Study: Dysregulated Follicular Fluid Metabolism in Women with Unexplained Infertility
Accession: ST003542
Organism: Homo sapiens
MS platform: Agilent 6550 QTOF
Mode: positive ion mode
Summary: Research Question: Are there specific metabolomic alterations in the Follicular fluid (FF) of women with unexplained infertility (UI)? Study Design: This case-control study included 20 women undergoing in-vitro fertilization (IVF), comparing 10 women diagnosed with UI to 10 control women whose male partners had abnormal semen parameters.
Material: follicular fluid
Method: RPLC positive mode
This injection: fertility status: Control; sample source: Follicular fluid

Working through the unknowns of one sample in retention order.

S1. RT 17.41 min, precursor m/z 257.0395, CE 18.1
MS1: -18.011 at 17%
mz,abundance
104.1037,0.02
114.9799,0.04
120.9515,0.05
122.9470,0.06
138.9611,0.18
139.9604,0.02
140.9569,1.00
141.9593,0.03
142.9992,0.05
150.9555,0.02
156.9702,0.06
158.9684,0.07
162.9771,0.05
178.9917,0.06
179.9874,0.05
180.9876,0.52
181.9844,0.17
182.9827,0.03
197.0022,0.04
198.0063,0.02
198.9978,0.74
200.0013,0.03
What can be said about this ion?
Tentative formulas, best first: C10H13N2O2S2+ (score 0.50, explains 58%); C7H14O8P+ (score 0.35, explains 54%). Assuming C10H13N2O2S2+: main product ions: 198.9978 C7H7N2OS2+, 180.9876 C7H5N2S2+, 140.9569 C4HN2S2+.

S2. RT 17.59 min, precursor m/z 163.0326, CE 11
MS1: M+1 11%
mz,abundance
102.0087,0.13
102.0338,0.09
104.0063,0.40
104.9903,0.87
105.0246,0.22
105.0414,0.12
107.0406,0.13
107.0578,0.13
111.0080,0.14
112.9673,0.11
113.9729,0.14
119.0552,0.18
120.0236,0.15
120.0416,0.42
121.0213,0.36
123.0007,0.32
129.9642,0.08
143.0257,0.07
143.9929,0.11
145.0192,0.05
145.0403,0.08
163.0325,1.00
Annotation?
Neutral losses: C2H2O to 121.0213. Low-mass fragments fit 102.0338 C7H4N+.

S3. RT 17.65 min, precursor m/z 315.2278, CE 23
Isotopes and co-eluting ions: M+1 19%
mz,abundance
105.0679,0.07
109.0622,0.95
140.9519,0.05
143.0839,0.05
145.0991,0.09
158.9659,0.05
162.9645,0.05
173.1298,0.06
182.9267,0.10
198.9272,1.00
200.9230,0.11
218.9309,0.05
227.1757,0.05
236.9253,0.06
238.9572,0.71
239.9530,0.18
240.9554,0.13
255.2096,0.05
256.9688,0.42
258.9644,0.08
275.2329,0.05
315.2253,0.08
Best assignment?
Low-mass fragments fit 145.0991 C11H13+.

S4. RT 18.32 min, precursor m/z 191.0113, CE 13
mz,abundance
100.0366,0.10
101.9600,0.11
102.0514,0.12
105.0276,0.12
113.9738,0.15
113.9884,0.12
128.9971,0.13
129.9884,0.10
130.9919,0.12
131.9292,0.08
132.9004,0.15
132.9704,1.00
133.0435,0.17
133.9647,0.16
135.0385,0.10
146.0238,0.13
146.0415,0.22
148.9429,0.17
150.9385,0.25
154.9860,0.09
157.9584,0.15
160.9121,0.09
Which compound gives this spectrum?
No confident match or formula.

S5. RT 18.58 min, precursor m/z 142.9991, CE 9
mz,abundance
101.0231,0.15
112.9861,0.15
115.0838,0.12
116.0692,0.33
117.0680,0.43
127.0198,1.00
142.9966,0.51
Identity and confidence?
Reads as inorganic or metal-containing ion. This scan alone may not settle the call.

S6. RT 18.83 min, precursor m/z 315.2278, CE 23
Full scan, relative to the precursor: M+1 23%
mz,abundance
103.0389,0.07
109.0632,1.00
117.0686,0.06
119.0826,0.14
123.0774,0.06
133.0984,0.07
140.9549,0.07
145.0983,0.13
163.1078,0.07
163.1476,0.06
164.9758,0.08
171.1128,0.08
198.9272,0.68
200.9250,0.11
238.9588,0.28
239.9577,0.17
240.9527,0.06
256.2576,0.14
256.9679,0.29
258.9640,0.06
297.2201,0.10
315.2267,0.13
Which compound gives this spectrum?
Ion formula probably C21H31O2+. This spectrum alone may not be enough to confirm it. Some main peaks are unassigned, so the spectrum may be mixed.

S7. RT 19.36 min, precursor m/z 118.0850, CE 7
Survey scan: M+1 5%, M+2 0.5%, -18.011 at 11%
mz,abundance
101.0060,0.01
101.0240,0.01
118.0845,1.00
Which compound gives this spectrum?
Ion formula probably C5H12NO2+. This scan alone may not settle the call.

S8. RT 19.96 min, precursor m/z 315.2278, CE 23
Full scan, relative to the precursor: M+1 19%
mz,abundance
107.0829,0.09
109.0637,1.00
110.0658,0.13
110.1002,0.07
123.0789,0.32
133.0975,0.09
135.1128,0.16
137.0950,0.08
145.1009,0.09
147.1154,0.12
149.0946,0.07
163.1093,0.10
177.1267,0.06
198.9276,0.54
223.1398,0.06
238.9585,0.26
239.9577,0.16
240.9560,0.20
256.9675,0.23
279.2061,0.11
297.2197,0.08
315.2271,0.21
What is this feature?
[M+H]+ of C21H30O2, probably progesterone, CC(=O)C1CCC2C3CCC4=CC(=O)CCC4(C)C3CCC12C.

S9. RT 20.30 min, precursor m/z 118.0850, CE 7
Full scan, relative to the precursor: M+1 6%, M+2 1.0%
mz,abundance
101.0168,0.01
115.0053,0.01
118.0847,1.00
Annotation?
Composition C5H12NO2+; not identified further. This scan alone may not settle the call.

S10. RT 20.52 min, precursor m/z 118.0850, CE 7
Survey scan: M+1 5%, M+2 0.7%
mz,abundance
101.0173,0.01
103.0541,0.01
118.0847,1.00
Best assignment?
Composition C5H12NO2+; not identified further. This scan alone may not settle the call.

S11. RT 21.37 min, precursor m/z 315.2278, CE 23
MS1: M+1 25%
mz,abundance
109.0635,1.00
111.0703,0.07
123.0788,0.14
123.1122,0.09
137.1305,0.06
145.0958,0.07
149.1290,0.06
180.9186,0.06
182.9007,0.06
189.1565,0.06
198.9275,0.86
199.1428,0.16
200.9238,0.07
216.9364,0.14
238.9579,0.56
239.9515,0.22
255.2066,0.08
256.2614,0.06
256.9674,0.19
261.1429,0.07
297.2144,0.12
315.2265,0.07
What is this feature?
Ion formula probably C19H32NaO2+. This scan alone may not settle the call. Some main peaks are unassigned, so the spectrum may be mixed.

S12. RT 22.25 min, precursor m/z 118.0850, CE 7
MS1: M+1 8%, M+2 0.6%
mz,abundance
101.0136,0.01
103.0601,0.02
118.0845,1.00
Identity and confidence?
Ion formula probably C5H12NO2+. This scan alone may not settle the call.

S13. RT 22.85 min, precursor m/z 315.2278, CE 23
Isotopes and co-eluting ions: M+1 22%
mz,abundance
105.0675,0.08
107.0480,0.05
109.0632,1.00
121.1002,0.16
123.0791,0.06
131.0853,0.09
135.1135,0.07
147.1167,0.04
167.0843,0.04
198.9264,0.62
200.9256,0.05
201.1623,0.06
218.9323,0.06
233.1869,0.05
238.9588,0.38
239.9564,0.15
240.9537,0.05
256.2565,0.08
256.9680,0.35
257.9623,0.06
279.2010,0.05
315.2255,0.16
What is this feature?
[M+H]+ of C21H30O2, probably progesterone, CC(=O)C1CCC2C3CCC4=CC(=O)CCC4(C)C3CCC12C. Some main peaks are unassigned, so the spectrum may be mixed.

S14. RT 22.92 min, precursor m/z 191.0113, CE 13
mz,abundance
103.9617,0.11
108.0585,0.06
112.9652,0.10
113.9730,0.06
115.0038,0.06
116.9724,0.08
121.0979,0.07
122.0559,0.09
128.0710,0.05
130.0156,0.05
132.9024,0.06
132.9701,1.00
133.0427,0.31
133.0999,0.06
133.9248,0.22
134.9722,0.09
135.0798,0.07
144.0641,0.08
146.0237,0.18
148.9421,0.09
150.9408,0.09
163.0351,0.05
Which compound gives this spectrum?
Neutral losses: C6H6 to 112.9652.
